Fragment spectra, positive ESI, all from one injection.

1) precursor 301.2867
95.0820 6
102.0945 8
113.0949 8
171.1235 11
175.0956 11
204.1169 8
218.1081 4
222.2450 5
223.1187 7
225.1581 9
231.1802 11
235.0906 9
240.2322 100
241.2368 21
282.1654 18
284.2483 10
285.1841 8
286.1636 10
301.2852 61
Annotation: C17H37N2O2+; most likely C17H36N2O2 as [M+H]+. No structure assigned. This scan alone may not settle the call. It comes off at 4.7 min.
Fragment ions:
- 301.2852 C17H37N2O2+ precursor
- 240.2322 C15H30NO+ (loss of C2H7NO)
- 113.0949 C7H13O+
Structure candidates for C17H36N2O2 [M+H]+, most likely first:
- lauramidopropyl dimethylamine oxide, CCCCCCCCCCCC(=O)NCCC[N+](C)(C)[O-], p=45%
- other, p=55%

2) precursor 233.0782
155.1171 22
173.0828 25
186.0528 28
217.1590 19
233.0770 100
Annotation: Tentative composition C11H14NaO4+. This ion alone may not settle the call. It comes off at 4.6 min.

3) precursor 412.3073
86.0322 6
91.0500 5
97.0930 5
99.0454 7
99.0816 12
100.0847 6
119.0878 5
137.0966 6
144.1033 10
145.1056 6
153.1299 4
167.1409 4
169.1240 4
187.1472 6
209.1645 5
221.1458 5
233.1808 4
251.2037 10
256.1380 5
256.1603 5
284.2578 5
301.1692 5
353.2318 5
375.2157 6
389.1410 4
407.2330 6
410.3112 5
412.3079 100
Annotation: Tentative composition C23H42NO5+. It comes off at 4.6 min.

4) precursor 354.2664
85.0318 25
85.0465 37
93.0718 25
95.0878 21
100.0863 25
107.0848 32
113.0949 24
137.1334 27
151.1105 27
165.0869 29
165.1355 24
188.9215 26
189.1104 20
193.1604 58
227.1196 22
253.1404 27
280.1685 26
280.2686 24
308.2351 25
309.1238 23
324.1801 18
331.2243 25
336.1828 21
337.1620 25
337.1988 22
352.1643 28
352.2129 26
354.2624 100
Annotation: Tentative composition C20H36NO4+. This scan alone may not settle the call. It comes off at 4.7 min.

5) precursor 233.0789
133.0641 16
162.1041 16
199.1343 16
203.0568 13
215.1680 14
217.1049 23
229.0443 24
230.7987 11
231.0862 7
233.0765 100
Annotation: Tentative composition C11H14NaO4+. This ion alone may not settle the call. It comes off at 4.6 min.

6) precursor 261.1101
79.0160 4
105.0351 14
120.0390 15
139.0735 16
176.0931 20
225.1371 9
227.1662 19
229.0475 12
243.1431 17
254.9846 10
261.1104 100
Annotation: Tentative composition C13H18NaO4+. This ion alone may not settle the call. It comes off at 4.7 min.

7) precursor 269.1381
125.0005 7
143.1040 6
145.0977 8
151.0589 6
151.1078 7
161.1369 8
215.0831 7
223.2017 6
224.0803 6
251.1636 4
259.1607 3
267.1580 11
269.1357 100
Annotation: Composition C12H22NaO5+; not identified further. This ion alone may not settle the call. It comes off at 4.8 min.

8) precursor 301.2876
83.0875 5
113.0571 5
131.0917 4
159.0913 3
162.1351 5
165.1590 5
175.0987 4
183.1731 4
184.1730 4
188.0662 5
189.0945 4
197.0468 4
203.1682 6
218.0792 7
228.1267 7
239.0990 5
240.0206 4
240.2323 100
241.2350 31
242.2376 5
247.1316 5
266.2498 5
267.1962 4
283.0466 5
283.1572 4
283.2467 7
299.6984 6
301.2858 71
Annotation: C17H37N2O2+; most likely C17H36N2O2 as [M+H]+. No structure assigned. This scan alone may not settle the call. It comes off at 4.7 min.
Fragment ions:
- 301.2858 C17H37N2O2+ precursor
- 266.2498 C17H32NO+ (loss of H2O + NH3)
- 240.2323 C15H30NO+ (loss of C2H7NO)
Structure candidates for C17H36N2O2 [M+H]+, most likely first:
- lauramidopropyl dimethylamine oxide, CCCCCCCCCCCC(=O)NCCC[N+](C)(C)[O-], p=40%
- other, p=60%

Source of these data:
Sample origin: Homo sapiens
Mass spectrometer: maXis
Study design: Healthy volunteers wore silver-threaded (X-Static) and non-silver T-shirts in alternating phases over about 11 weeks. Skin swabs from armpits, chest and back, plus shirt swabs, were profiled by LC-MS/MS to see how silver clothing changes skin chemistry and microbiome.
This injection: time: Week 11; clinical group: healthy; material: skin swab, armpit; method: reverse phase C18, positive ESI, Maxis Impact II
Dataset: Lululemon clothes study
MassIVE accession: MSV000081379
